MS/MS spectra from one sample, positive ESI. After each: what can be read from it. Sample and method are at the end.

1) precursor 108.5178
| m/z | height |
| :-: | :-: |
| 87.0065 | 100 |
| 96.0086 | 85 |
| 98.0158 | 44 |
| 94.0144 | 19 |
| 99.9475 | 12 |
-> Unassigned. It comes off at 543 s.

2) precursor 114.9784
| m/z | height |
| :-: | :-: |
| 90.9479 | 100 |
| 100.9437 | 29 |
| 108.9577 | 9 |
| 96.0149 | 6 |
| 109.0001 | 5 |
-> Reads as inorganic or metal-containing ion. It comes off at 902 s.

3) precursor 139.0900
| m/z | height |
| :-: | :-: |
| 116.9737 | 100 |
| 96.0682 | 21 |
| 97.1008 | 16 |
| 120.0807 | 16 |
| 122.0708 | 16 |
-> No confident match or formula. It comes off at 763 s.

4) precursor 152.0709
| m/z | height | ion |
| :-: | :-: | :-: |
| 120.0446 | 100 | C7H6NO+ |
| 152.0683 | 11 |  |
| 136.9971 | 9 |  |
| 134.9397 | 7 |  |
| 135.1013 | 6 |  |
| 111.0097 | 5 |  |
| 121.0468 | 5 |  |
-> Tentatively Methyl anthranilate, COC(=O)c1ccccc1N (C8H9NO2, [M+H]+). A better scan would help confirm this. It comes off at 210 s.
Candidates for C8H9NO2 [M+H]+, with the chance of each: 70% Methyl anthranilate, COC(=O)c1ccccc1N | 30% none of these

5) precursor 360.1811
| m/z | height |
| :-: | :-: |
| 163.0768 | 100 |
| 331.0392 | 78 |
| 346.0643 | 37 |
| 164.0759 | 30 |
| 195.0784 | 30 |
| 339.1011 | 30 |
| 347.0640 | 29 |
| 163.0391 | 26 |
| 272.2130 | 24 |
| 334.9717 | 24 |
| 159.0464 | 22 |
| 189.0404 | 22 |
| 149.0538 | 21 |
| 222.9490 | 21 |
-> Tentative composition C20H26NO5+. Another ion of the same compound would help confirm this. Some main peaks are unassigned, so the spectrum may be mixed. It comes off at 270 s.

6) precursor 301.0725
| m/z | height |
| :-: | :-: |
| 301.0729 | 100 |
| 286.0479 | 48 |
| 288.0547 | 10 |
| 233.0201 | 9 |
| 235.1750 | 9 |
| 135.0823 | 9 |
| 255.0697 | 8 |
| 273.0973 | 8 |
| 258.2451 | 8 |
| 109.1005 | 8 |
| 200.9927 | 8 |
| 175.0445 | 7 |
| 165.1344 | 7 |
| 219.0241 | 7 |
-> Tentative composition C16H13O6+. It comes off at 249 s.

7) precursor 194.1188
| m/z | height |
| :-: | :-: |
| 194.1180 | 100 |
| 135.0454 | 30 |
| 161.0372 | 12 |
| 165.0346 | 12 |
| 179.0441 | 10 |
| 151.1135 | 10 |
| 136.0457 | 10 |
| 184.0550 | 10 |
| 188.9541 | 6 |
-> Precursor loses HNCO to 151.1135, C3H9N to 135.0454. It comes off at 258 s.

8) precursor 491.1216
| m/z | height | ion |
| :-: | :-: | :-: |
| 177.0549 | 100 | C10H9O3+ |
| 145.0272 | 32 | C9H5O2+ |
| 178.0555 | 19 |  |
| 121.1022 | 11 | C9H13+ |
| 150.0649 | 11 |  |
| 279.0572 | 10 |  |
| 83.0497 | 9 | C5H7O+ |
| 357.1110 | 7 |  |
| 134.0642 | 7 |  |
| 179.1432 | 7 |  |
| 287.0705 | 7 |  |
| 187.1122 | 6 | C13H15O+ |
| 105.0353 | 6 |  |
| 179.0603 | 6 |  |
-> The ion is C23H23O12+. A better scan would help confirm this. It comes off at 203 s.

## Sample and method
Sample origin: Citrus sinensis
Instrument: maXis 4G
Preparation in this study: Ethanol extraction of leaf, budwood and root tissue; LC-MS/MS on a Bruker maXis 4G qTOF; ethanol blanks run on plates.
Material: Leaf
Setting: orchard grove
Genotype: rootstock Swingle
Disease rating: 3.5
Health: Sick
Strain: Hamlin scion
Extract: ethanol
Title: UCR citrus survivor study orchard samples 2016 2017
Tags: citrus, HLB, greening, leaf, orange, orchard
